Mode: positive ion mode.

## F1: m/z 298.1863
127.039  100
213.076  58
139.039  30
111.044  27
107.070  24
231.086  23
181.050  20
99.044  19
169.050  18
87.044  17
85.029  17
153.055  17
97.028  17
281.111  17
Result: C12H28NO7+; most likely C12H24O7 as [M+NH4]+. No structure assigned. This scan alone may not settle the call. Confidence 0.84. Eluted at 87 s.
Chance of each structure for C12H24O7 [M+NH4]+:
  CCOC(=O)COCCOCCOCCOCCO: 39%
  something else: 61%
Peaks:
  153.055 = C8H9O3+ loss of C4H19NO4
  139.039 = C7H7O3+ loss of C5H21NO4
  127.039 = C6H7O3+ loss of C6H21NO4
  111.044 = C6H7O2+ loss of C6H21NO5
  107.070 = C4H11O3+ loss of C8H17NO4
  99.044 = C5H7O2+ loss of C7H21NO5
  97.028 = C5H5O2+
  87.044 = C4H7O2+
  85.029 = C4H5O2+

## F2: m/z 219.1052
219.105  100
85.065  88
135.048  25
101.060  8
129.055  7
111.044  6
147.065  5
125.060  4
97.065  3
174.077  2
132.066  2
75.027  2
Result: Best ion formula, uncertain: C10H19O3S+. Confidence 0.61. Eluted at 89 s.
Peaks:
  219.105 = precursor
  135.048 = C5H11O2S+ loss of C5H8O
  129.055 = C6H9O3+ loss of C4H10S
  125.060 = C7H9O2+ loss of C3H10OS
  111.044 = C6H7O2+ loss of C4H12OS
  101.060 = C5H9O2+ loss of C5H10OS
  85.065 = C5H9O+ loss of C5H10O2S

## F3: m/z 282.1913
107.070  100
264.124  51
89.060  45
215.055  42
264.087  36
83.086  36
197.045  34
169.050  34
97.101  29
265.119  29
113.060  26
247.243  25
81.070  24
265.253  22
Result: Best ion formula, uncertain: C12H28NO6+. Confidence 0.55. Eluted at 90 s.
Peaks:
  113.060 = C6H9O2+ loss of C6H19NO4
  107.070 = C4H11O3+ loss of C8H17NO3
  97.101 = C7H13+ loss of C5H15NO6
  89.060 = C4H9O2+ loss of C8H19NO4
  83.086 = C6H11+ loss of C6H17NO6
  81.070 = C6H9+

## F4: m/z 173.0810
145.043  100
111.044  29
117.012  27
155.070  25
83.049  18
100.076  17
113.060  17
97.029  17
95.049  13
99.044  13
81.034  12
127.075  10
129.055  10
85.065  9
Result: Losses from the precursor: H2O to 155.070, C2H4O2 to 113.060. Small ions: 155.070 C8H11O3+, 129.055 C6H9O3+, 127.075 C7H11O2+, 113.060 C6H9O2+, 111.044 C6H7O2+, 100.076 C5H10NO+, 99.044 C5H7O2+, 97.029 C5H5O2+, 95.049 C6H7O+, 85.065 C5H9O+, 83.049 C5H7O+, 81.034 C5H5O+. Eluted at 94 s.

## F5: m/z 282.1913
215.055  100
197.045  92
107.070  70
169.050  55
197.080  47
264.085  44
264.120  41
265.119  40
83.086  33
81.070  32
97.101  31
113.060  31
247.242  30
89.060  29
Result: Best ion formula, uncertain: C12H28NO6+. Eluted at 96 s.

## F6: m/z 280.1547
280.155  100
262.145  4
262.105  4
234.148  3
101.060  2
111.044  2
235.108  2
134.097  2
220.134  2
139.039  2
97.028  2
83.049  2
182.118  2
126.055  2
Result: The ion is C15H22NO4+. Confidence 0.98. Eluted at 97 s.
Peaks:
  280.155 = precursor
  234.148 = C14H20NO2+ loss of CH2O2
  220.134 = C13H18NO2+ loss of C2H4O2
  182.118 = C10H16NO2+ loss of C5H6O2
  139.039 = C7H7O3+ loss of C8H15NO
  134.097 = C9H12N+ loss of C6H10O4
  126.055 = C6H8NO2+ loss of C9H14O2
  111.044 = C6H7O2+ loss of C9H15NO2
  101.060 = C5H9O2+ loss of C10H13NO2
  97.028 = C5H5O2+ loss of C10H17NO2
  83.049 = C5H7O+ loss of C10H15NO3

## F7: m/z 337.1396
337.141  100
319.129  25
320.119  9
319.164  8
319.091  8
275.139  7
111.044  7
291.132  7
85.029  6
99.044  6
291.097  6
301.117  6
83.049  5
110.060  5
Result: The ion is C16H21N2O6+. This scan alone may not settle the call. Confidence 0.96. Eluted at 97 s.
Peaks:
  337.141 = precursor
  319.129 = C16H19N2O5+ loss of H2O
  291.097 = C14H15N2O5+ loss of C2H6O
  275.139 = C15H19N2O3+ loss of CH2O3
  111.044 = C6H7O2+
  110.060 = C6H8NO+
  99.044 = C5H7O2+
  85.029 = C4H5O2+
  83.049 = C5H7O+

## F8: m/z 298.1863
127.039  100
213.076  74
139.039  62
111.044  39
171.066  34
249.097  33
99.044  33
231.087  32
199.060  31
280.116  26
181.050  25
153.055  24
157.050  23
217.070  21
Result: C12H28NO7+; most likely C12H24O7 as [M+NH4]+. No structure assigned. This scan alone may not settle the call. Confidence 0.91. Eluted at 99 s.
Chance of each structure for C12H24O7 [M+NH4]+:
  CCOC(=O)COCCOCCOCCOCCO: 43%
  something else: 57%
Peaks:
  157.050 = C7H9O4+ loss of C5H19NO3
  153.055 = C8H9O3+ loss of C4H19NO4
  139.039 = C7H7O3+ loss of C5H21NO4
  127.039 = C6H7O3+ loss of C6H21NO4
  111.044 = C6H7O2+ loss of C6H21NO5
  99.044 = C5H7O2+ loss of C7H21NO5

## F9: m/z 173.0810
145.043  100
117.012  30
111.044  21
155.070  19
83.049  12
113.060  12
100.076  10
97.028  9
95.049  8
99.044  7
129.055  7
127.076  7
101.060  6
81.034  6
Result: Losses from the precursor: H2O to 155.070, C2H4O2 to 113.060. Small ions: 155.070 C8H11O3+, 129.055 C6H9O3+, 127.076 C7H11O2+, 113.060 C6H9O2+, 111.044 C6H7O2+, 101.060 C5H9O2+, 100.076 C5H10NO+, 99.044 C5H7O2+, 97.028 C5H5O2+, 95.049 C6H7O+, 83.049 C5H7O+, 81.034 C5H5O+. Eluted at 101 s.

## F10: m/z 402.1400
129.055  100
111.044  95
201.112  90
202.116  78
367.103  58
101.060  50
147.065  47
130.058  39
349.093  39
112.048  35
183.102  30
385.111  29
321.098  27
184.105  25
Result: C17H24NO10+; most likely C17H20O10 as [M+NH4]+. No structure assigned. Confidence 0.90. Eluted at 103 s.
Peaks:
  367.103 = C17H19O9+ loss of H2O + NH3
  349.093 = C17H17O8+ loss of 2 H2O + NH3
  321.098 = C16H17O7+ loss of CH7NO3
  201.112 = C10H17O4+
  183.102 = C10H15O3+
  147.065 = C6H11O4+
  129.055 = C6H9O3+
  111.044 = C6H7O2+
  101.060 = C5H9O2+

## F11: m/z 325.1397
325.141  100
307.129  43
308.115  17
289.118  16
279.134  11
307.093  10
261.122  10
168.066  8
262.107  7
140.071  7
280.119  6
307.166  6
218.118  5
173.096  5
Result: C15H21N2O6+; most likely C15H20N2O6 as [M+H]+. No structure assigned. Confidence 0.87. Eluted at 104 s.
Peaks:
  325.141 = precursor
  307.129 = C15H19N2O5+ loss of H2O
  289.118 = C15H17N2O4+ loss of 2 H2O
  280.119 = C14H18NO5+ loss of CH3NO
  279.134 = C14H19N2O4+ loss of CH2O2
  262.107 = C14H16NO4+ loss of CH5NO2
  218.118 = C13H16NO2+ loss of C2H5NO4
  173.096 = C12H13O+ loss of C3H8N2O5
  168.066 = C8H10NO3+ loss of C7H11NO3
  140.071 = C7H10NO2+ loss of C8H11NO4

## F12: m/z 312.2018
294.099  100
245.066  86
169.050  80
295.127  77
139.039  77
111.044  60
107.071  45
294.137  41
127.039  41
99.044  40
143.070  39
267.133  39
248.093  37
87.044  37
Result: Small ions: 111.044 C6H7O2+, 107.071 C4H11O3+, 99.044 C5H7O2+, 87.044 C4H7O2+. Eluted at 106 s.

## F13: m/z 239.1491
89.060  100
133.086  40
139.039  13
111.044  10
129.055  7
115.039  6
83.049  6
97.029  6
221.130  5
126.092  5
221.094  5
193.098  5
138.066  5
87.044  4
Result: Ranked ion formulas (unconfirmed): C10H23O6+ 0.44. Small ions: 133.086 C6H13O3+, 126.092 C7H12NO+, 89.060 C4H9O2+. Often a marker: 133.086 (polyethylene glycol unit), 89.060 (polyethylene glycol unit); isomers are possible. Eluted at 106 s.

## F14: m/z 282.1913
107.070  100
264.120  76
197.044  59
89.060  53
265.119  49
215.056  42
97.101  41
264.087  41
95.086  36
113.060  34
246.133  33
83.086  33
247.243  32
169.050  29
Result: Best ion formula, uncertain: C12H28NO6+. Another ion of the same compound would help confirm this. Eluted at 108 s.

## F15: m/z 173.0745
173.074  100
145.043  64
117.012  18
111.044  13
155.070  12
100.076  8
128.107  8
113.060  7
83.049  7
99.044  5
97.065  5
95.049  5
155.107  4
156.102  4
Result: C7H13N2OS+; most likely C7H12N2OS as [M+H]+. No structure assigned. Confidence 0.86. Eluted at 109 s.
Peaks:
  173.074 = precursor
  145.043 = C5H9N2OS+ loss of C2H4
  117.012 = C3H5N2OS+ loss of C4H8
  100.076 = C5H10NO+ loss of C2H3NS
  97.065 = C6H9O+ loss of CH4N2S
  95.049 = C6H7O+ loss of CH6N2S
  83.049 = C5H7O+ loss of C2H6N2S

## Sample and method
Source given for the study: environmental samples
Mass spectrometer: Q Exactive
Study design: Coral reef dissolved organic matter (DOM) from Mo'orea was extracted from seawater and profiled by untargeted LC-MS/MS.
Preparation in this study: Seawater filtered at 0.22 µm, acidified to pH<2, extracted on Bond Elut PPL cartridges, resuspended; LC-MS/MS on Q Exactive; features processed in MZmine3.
Method: Q Exactive LC-MS/MS, PPL extract
Setting: coral reef, Mo'orea
Material: seawater DOM (PPL extract)
Dataset: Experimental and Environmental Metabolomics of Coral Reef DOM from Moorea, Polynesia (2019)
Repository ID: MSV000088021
